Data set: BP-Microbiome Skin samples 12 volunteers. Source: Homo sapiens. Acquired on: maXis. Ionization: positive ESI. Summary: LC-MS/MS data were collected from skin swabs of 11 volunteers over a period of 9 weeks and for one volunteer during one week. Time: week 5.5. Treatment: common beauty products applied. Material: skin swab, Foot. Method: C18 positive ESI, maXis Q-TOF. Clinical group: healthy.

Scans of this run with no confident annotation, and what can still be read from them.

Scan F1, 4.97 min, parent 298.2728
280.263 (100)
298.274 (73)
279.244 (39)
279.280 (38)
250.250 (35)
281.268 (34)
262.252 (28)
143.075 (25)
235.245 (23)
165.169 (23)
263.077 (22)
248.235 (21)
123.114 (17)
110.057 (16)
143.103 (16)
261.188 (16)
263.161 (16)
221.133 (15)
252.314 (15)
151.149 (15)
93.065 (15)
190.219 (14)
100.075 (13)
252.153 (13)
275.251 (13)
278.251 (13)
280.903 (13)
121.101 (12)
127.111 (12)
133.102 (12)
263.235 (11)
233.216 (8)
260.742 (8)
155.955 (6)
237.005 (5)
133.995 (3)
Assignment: Composition C18H36NO2+; not identified further. Some main peaks are unassigned, so the spectrum may be mixed.

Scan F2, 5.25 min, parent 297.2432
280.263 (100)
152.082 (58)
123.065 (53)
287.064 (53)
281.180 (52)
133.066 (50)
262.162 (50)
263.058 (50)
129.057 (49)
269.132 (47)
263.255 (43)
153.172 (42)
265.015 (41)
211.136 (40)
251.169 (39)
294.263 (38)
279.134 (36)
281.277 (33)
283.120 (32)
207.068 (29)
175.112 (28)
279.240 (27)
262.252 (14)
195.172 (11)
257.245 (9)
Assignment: Tentative composition C18H33O3+. This scan alone may not settle the call. Some main peaks are unassigned, so the spectrum may be mixed.

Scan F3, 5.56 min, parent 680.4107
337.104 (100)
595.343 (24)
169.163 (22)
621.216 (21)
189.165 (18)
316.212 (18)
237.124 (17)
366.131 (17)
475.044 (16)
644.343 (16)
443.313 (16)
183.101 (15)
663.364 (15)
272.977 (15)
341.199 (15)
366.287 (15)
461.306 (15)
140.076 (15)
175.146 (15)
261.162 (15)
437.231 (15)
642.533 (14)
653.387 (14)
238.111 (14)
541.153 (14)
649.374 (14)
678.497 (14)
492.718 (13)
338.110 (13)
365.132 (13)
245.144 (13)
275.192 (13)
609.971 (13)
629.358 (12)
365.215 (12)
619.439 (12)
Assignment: Tentative formulas, best first: C33H63NO11P+ (score 0.09, explains 71%).

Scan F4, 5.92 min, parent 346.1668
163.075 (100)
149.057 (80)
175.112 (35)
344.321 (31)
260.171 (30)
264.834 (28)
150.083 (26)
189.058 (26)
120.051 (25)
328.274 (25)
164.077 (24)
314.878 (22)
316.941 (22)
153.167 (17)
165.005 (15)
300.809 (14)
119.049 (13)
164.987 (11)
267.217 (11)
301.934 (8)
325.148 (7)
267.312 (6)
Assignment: Tentative composition C19H24NO5+. This scan alone may not settle the call. Some main peaks are unassigned, so the spectrum may be mixed.

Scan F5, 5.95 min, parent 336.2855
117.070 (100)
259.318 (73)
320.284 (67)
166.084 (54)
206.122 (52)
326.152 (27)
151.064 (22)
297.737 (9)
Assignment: Composition C19H39NNaO2+; not identified further. Another ion of the same compound would help confirm this.

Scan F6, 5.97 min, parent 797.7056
296.293 (100) (C19H38NO+)
399.358 (21) (C23H47N2O3+)
797.710 (14) (precursor)
421.342 (11) (C25H45N2O3+)
297.296 (11)
400.366 (10)
296.337 (6)
349.199 (4)
200.046 (4)
422.346 (4)
319.282 (4)
318.285 (4)
647.263 (4)
425.994 (4)
364.342 (3)
442.238 (3)
341.354 (3)
505.290 (3)
299.104 (3)
118.084 (3)
295.269 (3)
441.268 (3)
518.228 (3)
737.673 (3)
298.295 (3)
397.222 (3)
173.076 (3)
224.144 (3)
273.148 (3)
293.210 (3)
481.347 (3)
663.451 (3)
401.353 (3)
587.181 (3)
643.506 (3)
242.282 (3)
Assignment: Tentatively pendecamaine, CCCCCCCCCCCCCCCC(=O)NCCC[N+](C)(C)CC(=O)[O-] or a related isomer (C23H46N2O3, [2M+H]+). Another ion of the same compound would help confirm this.

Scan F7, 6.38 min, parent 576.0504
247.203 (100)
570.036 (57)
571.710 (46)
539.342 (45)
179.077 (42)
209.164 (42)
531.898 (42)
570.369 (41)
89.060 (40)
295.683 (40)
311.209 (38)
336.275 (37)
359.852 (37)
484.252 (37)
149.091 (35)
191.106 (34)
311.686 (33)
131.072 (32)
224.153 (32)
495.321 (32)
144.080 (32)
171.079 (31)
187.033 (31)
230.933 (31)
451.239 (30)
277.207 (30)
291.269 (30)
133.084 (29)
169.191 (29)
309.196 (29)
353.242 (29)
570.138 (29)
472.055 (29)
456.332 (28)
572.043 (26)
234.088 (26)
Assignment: By mass alone: 149.091 C5H13N2O3+, 89.060 C4H9O2+.

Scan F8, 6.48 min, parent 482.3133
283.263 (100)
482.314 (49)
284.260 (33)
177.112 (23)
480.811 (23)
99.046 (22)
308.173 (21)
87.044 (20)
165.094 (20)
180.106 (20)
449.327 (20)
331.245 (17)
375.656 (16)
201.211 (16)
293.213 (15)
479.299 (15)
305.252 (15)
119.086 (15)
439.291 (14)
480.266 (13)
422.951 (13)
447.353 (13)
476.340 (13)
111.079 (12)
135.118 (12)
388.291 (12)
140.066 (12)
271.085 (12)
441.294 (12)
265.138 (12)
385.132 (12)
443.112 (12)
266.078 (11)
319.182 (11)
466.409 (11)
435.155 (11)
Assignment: By mass alone: 119.086 C9H11+, 87.044 C4H7O2+.

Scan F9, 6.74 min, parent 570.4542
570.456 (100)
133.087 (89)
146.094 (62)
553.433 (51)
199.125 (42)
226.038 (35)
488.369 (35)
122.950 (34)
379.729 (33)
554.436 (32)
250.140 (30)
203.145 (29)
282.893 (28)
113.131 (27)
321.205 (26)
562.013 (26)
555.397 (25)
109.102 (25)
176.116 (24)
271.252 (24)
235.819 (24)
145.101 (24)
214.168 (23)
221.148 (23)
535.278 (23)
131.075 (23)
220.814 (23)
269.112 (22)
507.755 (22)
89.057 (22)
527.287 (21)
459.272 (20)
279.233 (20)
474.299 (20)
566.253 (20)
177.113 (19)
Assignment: By mass alone: 113.131 C8H17+, 109.102 C8H13+.

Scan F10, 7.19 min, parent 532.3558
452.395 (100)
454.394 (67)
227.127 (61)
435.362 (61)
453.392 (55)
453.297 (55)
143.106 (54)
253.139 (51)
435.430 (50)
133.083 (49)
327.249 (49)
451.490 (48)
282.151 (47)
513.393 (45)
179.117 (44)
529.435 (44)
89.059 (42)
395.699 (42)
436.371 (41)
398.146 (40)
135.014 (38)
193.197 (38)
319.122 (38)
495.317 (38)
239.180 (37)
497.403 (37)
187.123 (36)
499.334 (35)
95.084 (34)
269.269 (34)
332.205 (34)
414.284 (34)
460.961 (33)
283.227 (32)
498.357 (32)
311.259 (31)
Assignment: Tentative composition C24H54NO9S+. This scan alone may not settle the call.

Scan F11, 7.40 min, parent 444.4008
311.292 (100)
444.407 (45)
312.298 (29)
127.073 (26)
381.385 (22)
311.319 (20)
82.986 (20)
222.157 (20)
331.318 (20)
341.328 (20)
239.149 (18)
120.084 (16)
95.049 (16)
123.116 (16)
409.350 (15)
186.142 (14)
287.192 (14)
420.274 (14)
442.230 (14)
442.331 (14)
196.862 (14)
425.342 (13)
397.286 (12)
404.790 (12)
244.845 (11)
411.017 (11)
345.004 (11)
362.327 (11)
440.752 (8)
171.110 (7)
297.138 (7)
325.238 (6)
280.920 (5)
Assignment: Tentative formulas, best first: C26H54NO4+ (score 0.09, explains 40%).

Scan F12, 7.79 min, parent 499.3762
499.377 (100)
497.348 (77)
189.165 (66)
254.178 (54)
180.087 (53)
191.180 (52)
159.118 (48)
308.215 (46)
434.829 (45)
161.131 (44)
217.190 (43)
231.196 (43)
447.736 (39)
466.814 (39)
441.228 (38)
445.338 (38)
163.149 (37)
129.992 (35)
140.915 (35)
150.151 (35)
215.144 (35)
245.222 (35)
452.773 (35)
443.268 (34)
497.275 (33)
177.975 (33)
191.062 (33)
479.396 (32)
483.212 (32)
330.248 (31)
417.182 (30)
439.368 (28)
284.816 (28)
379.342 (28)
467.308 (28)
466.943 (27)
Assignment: Tentative composition C32H51O4+. This scan alone may not settle the call. Some main peaks are unassigned, so the spectrum may be mixed.

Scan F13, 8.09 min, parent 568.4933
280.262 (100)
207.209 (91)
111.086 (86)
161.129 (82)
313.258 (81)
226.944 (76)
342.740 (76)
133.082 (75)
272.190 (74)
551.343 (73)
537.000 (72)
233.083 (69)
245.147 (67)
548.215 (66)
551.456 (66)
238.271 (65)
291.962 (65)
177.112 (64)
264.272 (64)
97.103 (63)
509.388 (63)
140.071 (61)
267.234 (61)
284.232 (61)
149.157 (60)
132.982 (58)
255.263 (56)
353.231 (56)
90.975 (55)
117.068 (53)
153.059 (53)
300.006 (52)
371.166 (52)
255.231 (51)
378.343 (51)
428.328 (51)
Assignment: Composition C34H66NO5+; not identified further. Another ion of the same compound would help confirm this. Some main peaks are unassigned, so the spectrum may be mixed.
